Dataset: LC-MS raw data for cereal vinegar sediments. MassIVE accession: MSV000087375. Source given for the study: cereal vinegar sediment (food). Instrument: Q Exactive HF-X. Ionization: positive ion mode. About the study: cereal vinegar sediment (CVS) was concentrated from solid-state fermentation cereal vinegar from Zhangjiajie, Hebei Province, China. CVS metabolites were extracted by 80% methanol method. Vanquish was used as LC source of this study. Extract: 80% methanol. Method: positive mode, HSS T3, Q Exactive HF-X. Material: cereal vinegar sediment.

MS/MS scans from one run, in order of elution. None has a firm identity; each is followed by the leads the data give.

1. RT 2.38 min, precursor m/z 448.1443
70.0659/90 = C4H8N+;81.0340/46 = C5H5O+;85.0290/100 = C4H5O2+;97.0289/86 = C5H5O2+;
109.0286/62 = C6H5O2+;124.0394/97 = C6H6NO2+;126.0557/80 = C6H8NO2+;127.0392/54 = C6H7O3+;
128.0708/52 = C6H10NO2+;129.1028/41;130.0497/50 = C5H8NO3+;144.0658/43 = C6H10NO3+;
145.0504/45 = C6H9O4+;149.0445/42 = C5H9O5+;168.0656/40 = C8H10NO3+;184.0609/157 = C8H10NO4+;
204.0988/87;220.0594/40;232.0617/47 = C12H10NO4+;238.0717/72 = C11H12NO5+;
250.0709/71;256.1289/44;268.0809/115;286.0930/384 = C12H16NO7+ (C6H10O5 lost);
286.1281/40;316.1044/90 = C13H18NO8+ (C5H8O4 lost);319.1627/95;364.1004/44 = C14H20O11+•;
364.1509/67;382.1245/58;384.1872/117;402.1434/41;
412.1819/59;430.1372/103 = C18H24NO11+ (H2O lost);430.1995/251;448.1461/999 = precursor
Result: Likely formula C18H25NO12 ([M+H]+, ion C18H26NO12+). Confidence 0.83.

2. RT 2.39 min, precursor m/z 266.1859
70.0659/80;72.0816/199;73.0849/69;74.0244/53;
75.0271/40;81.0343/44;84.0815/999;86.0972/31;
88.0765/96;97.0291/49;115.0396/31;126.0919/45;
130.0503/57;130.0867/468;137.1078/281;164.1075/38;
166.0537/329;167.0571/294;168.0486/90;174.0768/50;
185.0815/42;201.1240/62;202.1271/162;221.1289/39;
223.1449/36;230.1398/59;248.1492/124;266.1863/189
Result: Fragments with one fitting formula: 137.1078 C8H13N2+, 130.0867 C6H12NO2+, 88.0765 C4H10NO+, 84.0815 C5H10N+, 74.0244 C2H4NO2+, 72.0816 C4H10N+, 70.0659 C4H8N+. Possible markers: 84.0815 (lysine or pipecolate immonium). No confident formula. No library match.

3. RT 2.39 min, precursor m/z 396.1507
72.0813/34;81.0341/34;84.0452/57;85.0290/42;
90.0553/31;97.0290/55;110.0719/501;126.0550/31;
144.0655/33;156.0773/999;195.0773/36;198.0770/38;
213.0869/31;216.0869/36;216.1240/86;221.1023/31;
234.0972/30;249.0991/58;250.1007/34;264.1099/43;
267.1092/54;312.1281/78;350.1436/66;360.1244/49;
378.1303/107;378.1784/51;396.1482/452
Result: Fragments with one fitting formula: 156.0773 C6H10N3O2+, 110.0719 C5H8N3+, 97.0290 C5H5O2+, 84.0452 C4H6NO+. Possible markers: 110.0719 (histidine immonium). Formula candidates: C16H22N5O7+ (74% of fragment height). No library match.

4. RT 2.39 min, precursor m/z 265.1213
72.0816/305 = C4H10N+ (C6H11NO4S lost);74.0245/68 = C2H4NO2+ (C8H17NO2S lost);75.0271/66 = C3H7S+ (C7H14N2O4 lost);130.0503/97 = C5H8NO3+ (C5H13NOS lost);
149.0273/35;166.0537/999 = C5H12NO3S+ (C5H9NO lost);166.0862/63 = C9H12NO2+ (CH9NO2S lost);201.1239/296 = C9H17N2O3+ (CH4OS lost);
265.1212/129 = precursor
Result: Tentatively CC(C)C(N)C(=O)NC(CC[S+](C)[O-])C(=O)O or a related isomer (C10H20N2O4S, [M+H]+). Likely class: Carboxylic acids and derivatives. Confidence 0.51.
Ranked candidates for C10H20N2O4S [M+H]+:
CC(C)C(N)C(=O)NC(CC[S+](C)[O-])C(=O)O, p=0.32
none of these, p=0.68

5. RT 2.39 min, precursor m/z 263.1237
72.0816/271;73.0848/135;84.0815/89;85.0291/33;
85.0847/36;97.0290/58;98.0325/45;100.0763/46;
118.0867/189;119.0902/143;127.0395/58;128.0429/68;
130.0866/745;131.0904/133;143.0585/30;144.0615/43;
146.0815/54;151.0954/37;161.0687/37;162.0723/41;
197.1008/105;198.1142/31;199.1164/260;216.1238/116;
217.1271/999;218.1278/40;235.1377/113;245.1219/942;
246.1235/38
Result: Fragments with one fitting formula: 146.0815 C6H12NO3+, 130.0866 C6H12NO2+, 127.0395 C6H7O3+, 118.0867 C5H12NO2+, 97.0290 C5H5O2+, 84.0815 C5H10N+, 72.0816 C4H10N+. No confident formula. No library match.

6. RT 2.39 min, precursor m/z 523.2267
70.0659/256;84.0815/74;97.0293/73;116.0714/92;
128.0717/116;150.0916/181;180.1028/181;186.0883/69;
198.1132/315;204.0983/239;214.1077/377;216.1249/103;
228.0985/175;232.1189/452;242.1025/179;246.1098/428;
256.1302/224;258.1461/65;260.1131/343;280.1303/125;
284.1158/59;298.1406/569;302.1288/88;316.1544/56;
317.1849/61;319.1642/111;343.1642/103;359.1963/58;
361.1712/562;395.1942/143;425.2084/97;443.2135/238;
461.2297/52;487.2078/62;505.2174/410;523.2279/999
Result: Mass differences fit 2 H2O to 487.2078, C6H12O6 to 343.1642. Fragments with one fitting formula: 150.0916 C9H12NO+, 128.0717 C6H10NO2+, 116.0714 C5H10NO2+, 97.0293 C5H5O2+, 84.0815 C5H10N+, 70.0659 C4H8N+. Possible markers: 70.0659 (proline immonium). No confident formula. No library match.

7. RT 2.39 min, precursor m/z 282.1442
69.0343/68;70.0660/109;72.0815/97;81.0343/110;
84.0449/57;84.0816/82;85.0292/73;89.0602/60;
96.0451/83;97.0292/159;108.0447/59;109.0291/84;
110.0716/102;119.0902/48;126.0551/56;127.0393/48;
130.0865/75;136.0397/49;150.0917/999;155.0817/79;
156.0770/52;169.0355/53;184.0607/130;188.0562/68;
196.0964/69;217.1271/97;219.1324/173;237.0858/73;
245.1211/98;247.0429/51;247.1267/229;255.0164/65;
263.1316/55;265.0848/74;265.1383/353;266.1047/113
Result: Fragments with one fitting formula: 156.0770 C6H10N3O2+, 150.0917 C9H12NO+, 130.0865 C6H12NO2+, 126.0551 C6H8NO2+, 110.0716 C5H8N3+, 109.0291 C6H5O2+, 108.0447 C6H6NO+, 97.0292 C5H5O2+, 96.0451 C5H6NO+, 89.0602 C4H9O2+, 85.0292 C4H5O2+, 84.0816 C5H10N+, 84.0449 C4H6NO+, 81.0343 C5H5O+, 72.0815 C4H10N+, 70.0660 C4H8N+, 69.0343 C4H5O+. No confident formula. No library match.

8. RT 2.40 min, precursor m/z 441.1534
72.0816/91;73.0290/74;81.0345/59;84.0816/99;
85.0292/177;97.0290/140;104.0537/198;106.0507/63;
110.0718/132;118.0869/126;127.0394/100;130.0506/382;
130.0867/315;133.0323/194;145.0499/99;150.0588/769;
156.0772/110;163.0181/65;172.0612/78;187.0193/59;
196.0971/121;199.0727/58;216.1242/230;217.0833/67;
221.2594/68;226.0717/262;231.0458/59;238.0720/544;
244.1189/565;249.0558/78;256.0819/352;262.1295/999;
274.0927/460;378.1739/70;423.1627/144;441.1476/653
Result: Fragments with one fitting formula: 172.0612 C7H10NO4+, 156.0772 C6H10N3O2+, 130.0867 C6H12NO2+, 130.0506 C5H8NO3+, 127.0394 C6H7O3+, 118.0869 C5H12NO2+, 110.0718 C5H8N3+, 106.0507 C3H8NO3+, 97.0290 C5H5O2+, 85.0292 C4H5O2+, 84.0816 C5H10N+, 73.0290 C3H5O2+, 72.0816 C4H10N+. Formula candidates: C16H29N2O10S+ (90% of fragment height). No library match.

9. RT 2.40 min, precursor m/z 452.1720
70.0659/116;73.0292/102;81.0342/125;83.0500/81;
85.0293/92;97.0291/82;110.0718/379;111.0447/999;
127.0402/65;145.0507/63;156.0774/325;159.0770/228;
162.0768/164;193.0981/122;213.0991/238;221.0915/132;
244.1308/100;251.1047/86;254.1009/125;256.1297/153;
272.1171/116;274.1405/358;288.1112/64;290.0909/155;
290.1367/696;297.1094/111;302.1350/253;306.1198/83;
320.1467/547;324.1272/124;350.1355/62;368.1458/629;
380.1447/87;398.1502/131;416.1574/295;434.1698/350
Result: Fragments with one fitting formula: 162.0768 C6H12NO4+, 159.0770 C6H11N2O3+, 156.0774 C6H10N3O2+, 127.0402 C6H7O3+, 111.0447 C6H7O2+, 110.0718 C5H8N3+, 97.0291 C5H5O2+, 85.0293 C4H5O2+, 83.0500 C5H7O+, 81.0342 C5H5O+, 73.0292 C3H5O2+, 70.0659 C4H8N+. Possible markers: 110.0718 (histidine immonium). No confident formula. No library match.

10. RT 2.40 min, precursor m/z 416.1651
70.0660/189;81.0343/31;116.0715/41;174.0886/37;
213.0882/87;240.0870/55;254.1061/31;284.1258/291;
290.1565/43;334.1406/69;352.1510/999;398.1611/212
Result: Mass differences fit CH2O2 + H2O to 352.1510. Fragments with one fitting formula: 70.0660 C4H8N+. Possible markers: 70.0660 (proline immonium). No confident formula. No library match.

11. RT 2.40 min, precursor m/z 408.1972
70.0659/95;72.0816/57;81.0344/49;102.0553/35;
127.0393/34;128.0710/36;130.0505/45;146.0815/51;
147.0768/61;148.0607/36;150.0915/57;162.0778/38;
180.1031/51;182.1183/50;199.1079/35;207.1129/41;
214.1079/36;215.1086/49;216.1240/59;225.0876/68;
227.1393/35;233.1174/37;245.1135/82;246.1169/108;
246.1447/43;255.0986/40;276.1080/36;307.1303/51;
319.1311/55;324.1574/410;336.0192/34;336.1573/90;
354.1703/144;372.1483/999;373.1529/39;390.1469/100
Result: Tentative composition C16H30N3O9+. This ion alone may not settle the call. Much of the strong signal is not assigned to this ion.

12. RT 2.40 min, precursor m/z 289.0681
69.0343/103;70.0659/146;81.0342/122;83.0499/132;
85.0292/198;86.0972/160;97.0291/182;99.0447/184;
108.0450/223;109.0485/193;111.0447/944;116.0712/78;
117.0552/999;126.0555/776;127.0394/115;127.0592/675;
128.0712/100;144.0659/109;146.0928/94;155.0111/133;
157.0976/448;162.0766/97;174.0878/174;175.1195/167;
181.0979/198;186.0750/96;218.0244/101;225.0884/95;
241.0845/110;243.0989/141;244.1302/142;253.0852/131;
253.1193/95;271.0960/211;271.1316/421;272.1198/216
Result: Fragments with one fitting formula: 157.0976 C7H13N2O2+, 146.0928 C5H12N3O2+, 144.0659 C6H10NO3+, 128.0712 C6H10NO2+, 127.0394 C6H7O3+, 126.0555 C6H8NO2+, 117.0552 C5H9O3+, 116.0712 C5H10NO2+, 111.0447 C6H7O2+, 99.0447 C5H7O2+, 97.0291 C5H5O2+, 86.0972 C5H12N+, 85.0292 C4H5O2+, 83.0499 C5H7O+, 81.0342 C5H5O+, 70.0659 C4H8N+, 69.0343 C4H5O+. Possible markers: 86.0972 (leucine or isoleucine immonium). No confident formula. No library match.

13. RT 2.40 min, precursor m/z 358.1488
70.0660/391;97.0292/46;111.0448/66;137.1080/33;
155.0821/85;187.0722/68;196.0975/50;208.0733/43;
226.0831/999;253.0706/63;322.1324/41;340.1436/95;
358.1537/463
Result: Fragments with one fitting formula: 155.0821 C7H11N2O2+, 111.0448 C6H7O2+, 70.0660 C4H8N+. Possible markers: 70.0660 (proline immonium). No confident formula. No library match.

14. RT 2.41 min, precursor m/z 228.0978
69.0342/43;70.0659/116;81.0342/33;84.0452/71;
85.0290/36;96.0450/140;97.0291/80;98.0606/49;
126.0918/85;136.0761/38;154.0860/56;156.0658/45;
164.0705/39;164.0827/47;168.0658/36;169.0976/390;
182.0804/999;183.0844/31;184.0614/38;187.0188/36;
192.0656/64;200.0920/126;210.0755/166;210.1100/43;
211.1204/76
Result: Tentative composition C9H14N3O4+.

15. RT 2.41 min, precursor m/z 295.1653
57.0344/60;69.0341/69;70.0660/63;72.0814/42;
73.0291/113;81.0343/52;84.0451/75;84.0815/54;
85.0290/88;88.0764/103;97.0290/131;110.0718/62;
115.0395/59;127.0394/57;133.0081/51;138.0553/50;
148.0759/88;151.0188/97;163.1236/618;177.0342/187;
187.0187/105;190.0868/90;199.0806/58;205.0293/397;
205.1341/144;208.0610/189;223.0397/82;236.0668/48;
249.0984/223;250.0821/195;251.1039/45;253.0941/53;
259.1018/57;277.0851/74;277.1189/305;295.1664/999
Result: Mass differences fit C5H8O4 to 163.1236. Fragments with one fitting formula: 163.1236 C10H15N2+, 138.0553 C7H8NO2+, 127.0394 C6H7O3+, 115.0395 C5H7O3+, 110.0718 C5H8N3+, 97.0290 C5H5O2+, 88.0764 C4H10NO+, 85.0290 C4H5O2+, 84.0815 C5H10N+, 84.0451 C4H6NO+, 81.0343 C5H5O+, 73.0291 C3H5O2+, 72.0814 C4H10N+, 70.0660 C4H8N+, 69.0341 C4H5O+. No confident formula. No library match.

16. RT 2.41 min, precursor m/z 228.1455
69.0343/47 = C4H5O+ (C5H13N5O lost);70.0659/117 = C4H8N+ (C5H10N4O2 lost);81.0341/31;84.0451/70 = C4H6NO+ (C5H12N4O lost);
85.0291/44 = C4H5O2+ (C5H13N5 lost);96.0450/158 = C5H6NO+ (C4H12N4O lost);97.0290/86 = C5H5O2+ (C4H13N5 lost);98.0605/51 = C5H8NO+ (C4H10N4O lost);
126.0554/35;126.0918/102 = C7H12NO+ (C2H6N4O lost);136.0762/37;154.0862/66;
156.0659/44;164.0705/41;164.0827/52 = C8H10N3O+ (CH8N2O lost);168.0657/33;
169.0975/386 = C8H13N2O2+ (CH5N3 lost);182.0803/999 = C7H10N4O2+•;183.0840/36;184.0610/35;
187.0186/35;192.0659/56;200.0920/133;210.0752/155;
210.1137/36;211.1216/69;228.1462/420 = precursor
Result: Tentative composition C9H18N5O2+. The call may need more than this one scan. Confidence 0.81.
